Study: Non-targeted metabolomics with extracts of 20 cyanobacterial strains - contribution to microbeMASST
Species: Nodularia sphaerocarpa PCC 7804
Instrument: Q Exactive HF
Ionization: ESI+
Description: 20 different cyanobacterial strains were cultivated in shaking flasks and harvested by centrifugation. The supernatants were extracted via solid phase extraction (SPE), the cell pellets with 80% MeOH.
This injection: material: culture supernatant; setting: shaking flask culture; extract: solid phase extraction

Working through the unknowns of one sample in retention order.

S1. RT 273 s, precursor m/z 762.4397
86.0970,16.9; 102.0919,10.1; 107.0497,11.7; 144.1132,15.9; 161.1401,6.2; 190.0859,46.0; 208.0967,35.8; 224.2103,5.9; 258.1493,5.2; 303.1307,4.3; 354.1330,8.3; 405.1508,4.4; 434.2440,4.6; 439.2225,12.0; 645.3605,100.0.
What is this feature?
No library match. Formula: undetermined. Small ions: 161.1401 C6H17N4O+, 144.1132 C6H14N3O+, 107.0497 C7H7O+, 102.0919 C5H12NO+, 86.0970 C5H12N+. Commonly read as 86.0970 (leucine or isoleucine immonium), though other structures fit.

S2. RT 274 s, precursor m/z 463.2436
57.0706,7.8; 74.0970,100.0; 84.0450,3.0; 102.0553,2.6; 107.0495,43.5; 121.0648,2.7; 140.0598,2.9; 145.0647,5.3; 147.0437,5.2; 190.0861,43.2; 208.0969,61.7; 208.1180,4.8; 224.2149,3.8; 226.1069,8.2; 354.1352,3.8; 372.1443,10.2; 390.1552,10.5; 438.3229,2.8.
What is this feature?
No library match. Formula: undetermined. Small ions: 145.0647 C10H9O+, 107.0495 C7H7O+, 74.0970 C4H12N+.

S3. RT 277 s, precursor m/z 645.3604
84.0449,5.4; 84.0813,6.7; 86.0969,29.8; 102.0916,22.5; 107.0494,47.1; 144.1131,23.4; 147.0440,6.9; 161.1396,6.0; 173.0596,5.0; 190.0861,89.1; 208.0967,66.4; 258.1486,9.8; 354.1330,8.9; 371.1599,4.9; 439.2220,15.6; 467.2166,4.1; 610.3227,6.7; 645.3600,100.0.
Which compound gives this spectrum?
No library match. Tentative formulas, best first: C32H49N6O8+ (94% of fragment height). Small ions: 161.1396 C6H17N4O+, 144.1131 C6H14N3O+, 107.0494 C7H7O+, 102.0916 C5H12NO+, 86.0969 C5H12N+, 84.0813 C5H10N+, 84.0449 C4H6NO+. Commonly read as 86.0969 (leucine or isoleucine immonium), though other structures fit.

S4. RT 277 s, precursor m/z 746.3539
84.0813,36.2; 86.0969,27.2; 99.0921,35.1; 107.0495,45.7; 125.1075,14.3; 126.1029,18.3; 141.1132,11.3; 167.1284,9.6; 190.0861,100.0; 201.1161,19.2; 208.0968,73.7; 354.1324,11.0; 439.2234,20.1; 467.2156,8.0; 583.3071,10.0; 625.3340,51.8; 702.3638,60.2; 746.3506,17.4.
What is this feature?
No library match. Formula: undetermined. Small ions: 126.1029 C6H12N3+, 125.1075 C7H13N2+, 107.0495 C7H7O+, 99.0921 C5H11N2+, 86.0969 C5H12N+, 84.0813 C5H10N+. Commonly read as 86.0969 (leucine or isoleucine immonium), 84.0813 (lysine or pipecolate immonium), though other structures fit.

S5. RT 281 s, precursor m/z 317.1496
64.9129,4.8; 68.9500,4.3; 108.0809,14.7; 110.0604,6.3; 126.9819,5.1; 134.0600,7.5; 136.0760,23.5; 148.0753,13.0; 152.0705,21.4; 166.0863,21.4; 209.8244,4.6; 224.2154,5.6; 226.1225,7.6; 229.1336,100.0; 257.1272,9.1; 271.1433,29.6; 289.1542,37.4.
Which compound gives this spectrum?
Ion C17H21N2O4+, likely [M+H]+ of C17H20N2O4; structure open. (p = 0.85).
Peak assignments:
  229.1336 C14H17N2O+ (loss of C3H4O3)
  226.1225 C15H16NO+ (loss of C2H5NO3)
  166.0863 C9H12NO2+
  152.0705 C8H10NO2+
  148.0753 C9H10NO+
  136.0760 C8H10NO+
  134.0600 C8H8NO+
  110.0604 C6H8NO+
  108.0809 C7H10N+

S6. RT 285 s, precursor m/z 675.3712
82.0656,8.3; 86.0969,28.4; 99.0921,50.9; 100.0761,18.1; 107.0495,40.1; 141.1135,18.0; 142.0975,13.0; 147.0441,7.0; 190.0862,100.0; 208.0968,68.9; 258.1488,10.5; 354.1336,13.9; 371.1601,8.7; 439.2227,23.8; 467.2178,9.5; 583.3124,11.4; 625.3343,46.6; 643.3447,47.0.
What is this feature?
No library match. Formula: undetermined. Small ions: 142.0975 C6H12N3O+, 141.1135 C6H13N4+, 107.0495 C7H7O+, 100.0761 C5H10NO+, 99.0921 C5H11N2+, 86.0969 C5H12N+, 82.0656 C5H8N+. Commonly read as 86.0969 (leucine or isoleucine immonium), though other structures fit.

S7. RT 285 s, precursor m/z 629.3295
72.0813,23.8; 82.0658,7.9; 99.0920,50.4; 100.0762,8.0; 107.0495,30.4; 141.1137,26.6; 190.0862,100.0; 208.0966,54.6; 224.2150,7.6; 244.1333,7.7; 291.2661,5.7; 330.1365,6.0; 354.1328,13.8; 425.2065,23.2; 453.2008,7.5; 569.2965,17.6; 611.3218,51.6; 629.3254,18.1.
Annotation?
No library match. Tentative formulas, best first: C31H45N6O8+ (91% of fragment height). Small ions: 141.1137 C6H13N4+, 107.0495 C7H7O+, 100.0762 C5H10NO+, 99.0920 C5H11N2+, 82.0658 C5H8N+, 72.0813 C4H10N+.

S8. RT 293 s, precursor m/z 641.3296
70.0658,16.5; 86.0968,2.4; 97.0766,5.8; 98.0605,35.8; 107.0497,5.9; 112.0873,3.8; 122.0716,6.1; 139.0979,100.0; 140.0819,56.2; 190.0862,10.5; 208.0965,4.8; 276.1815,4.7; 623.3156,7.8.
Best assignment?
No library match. Tentative formulas, best first: C32H45N6O8+ (93% of fragment height). Small ions: 140.0819 C6H10N3O+, 139.0979 C6H11N4+, 122.0716 C6H8N3+, 107.0497 C7H7O+, 98.0605 C5H8NO+, 97.0766 C5H9N2+, 70.0658 C4H8N+. Commonly read as 70.0658 (proline immonium), though other structures fit.
